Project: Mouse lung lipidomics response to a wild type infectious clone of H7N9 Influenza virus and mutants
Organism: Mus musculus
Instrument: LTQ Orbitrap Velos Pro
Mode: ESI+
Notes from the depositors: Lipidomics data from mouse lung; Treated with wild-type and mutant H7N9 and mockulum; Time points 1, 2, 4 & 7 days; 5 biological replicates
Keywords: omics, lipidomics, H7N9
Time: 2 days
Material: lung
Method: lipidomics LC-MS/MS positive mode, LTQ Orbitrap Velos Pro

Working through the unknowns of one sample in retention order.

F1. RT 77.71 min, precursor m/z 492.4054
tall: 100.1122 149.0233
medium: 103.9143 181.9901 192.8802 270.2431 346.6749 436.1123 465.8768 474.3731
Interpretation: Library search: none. Ranked ion formulas (unconfirmed): C30H54NO4+, score 0.15. By mass alone: 100.1122 C6H14N+.

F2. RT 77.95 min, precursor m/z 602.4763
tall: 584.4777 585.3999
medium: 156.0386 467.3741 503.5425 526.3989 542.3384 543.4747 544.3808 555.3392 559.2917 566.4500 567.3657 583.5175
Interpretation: Ion formula probably C37H64NO5+. A better scan would help confirm this. Much of the strong signal is not assigned to this ion.

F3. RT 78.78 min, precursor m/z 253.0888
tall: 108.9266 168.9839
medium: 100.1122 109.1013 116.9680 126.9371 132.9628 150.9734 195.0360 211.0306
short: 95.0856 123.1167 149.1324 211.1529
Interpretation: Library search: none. No confident formula. By mass alone: 109.1013 C8H13+.

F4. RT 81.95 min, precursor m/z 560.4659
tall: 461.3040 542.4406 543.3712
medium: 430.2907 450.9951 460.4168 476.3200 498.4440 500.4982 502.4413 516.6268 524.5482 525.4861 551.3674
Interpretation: Ion formula probably C35H62NO4+. A better scan would help confirm this. Much of the strong signal is not assigned to this ion.

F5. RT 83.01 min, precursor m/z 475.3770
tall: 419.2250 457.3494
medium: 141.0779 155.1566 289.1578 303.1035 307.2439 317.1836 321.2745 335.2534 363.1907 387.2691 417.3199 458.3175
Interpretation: Ion formula probably C30H51O4+. This ion alone may not settle the call. Much of the strong signal is not assigned to this ion.

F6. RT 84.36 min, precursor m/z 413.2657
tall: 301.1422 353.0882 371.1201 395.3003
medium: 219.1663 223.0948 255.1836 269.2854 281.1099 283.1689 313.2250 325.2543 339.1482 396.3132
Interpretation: Peaks explained: 301.1422 C16H22NaO4+, 223.0948 C10H16NaO4+. Ion formula probably C24H38NaO4+.

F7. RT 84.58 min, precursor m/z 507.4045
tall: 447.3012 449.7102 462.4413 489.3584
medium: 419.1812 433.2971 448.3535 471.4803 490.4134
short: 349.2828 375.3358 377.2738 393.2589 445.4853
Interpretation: Ion formula probably C31H55O5+. A better scan would help confirm this. Much of the strong signal is not assigned to this ion.

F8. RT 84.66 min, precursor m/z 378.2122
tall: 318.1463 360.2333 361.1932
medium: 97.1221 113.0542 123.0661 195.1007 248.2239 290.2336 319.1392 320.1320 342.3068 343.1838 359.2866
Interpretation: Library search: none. No confident formula. Precursor loses C3H9N to 319.1392.

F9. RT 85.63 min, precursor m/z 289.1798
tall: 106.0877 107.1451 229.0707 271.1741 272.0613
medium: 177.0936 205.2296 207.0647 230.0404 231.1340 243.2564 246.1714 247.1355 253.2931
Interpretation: Ion formula probably C18H25O3+. The call may need more than this one scan. Much of the strong signal is not assigned to this ion.

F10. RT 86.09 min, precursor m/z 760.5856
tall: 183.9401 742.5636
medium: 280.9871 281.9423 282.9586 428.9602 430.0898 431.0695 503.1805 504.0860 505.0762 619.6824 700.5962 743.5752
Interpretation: Ion formula probably C42H83NO8P+.

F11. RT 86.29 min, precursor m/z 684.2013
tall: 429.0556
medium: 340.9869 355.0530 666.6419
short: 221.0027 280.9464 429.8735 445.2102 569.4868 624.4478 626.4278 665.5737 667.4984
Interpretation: Likely siloxane background ion. A better scan would help confirm this.

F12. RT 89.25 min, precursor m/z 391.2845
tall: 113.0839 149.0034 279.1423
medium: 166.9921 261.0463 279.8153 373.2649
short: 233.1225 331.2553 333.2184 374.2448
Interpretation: Ion formula probably C24H39O4+. A better scan would help confirm this. Much of the strong signal is not assigned to this ion.

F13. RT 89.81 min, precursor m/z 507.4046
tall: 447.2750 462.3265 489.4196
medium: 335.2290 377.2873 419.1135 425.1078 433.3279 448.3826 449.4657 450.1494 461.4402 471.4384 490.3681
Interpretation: Ion formula probably C31H55O5+. A better scan would help confirm this. Much of the strong signal is not assigned to this ion.
